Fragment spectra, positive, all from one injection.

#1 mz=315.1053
101.9607 [3];
107.0485 [12] C7H7O+;
153.0511 [3] C6H10NaO3+;
183.8340 [3];
315.1046 [100] C12H20NaO8+ (precursor)
Annotation?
Ion formula probably C12H20NaO8+. Estimated probability 0.62. Retention 2.1 min.

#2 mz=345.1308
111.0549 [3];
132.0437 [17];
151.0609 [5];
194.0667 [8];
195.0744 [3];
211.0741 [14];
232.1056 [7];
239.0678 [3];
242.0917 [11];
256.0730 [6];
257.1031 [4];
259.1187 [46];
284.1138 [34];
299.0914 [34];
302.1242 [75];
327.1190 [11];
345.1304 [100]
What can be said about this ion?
Likely calcium adduct ion: CaC11H26N2O6Na+. Estimated probability 0.56. Retention 2.1 min.

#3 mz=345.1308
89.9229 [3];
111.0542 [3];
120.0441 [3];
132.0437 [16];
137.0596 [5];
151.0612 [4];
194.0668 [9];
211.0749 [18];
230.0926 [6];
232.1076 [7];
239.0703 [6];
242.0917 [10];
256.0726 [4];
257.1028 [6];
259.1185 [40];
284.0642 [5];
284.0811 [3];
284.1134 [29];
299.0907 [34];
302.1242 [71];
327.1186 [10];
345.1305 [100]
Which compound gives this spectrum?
Likely calcium adduct ion: CaC11H26N2O6Na+. Estimated probability 0.56. Retention 2.2 min.

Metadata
Source: Sorghum bicolor
Instrument: Orbitrap Fusion
Material: root
Strain: accession PI29
Method: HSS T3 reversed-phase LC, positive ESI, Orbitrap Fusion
Data set: Sorghum Root Metabolomics
Accession: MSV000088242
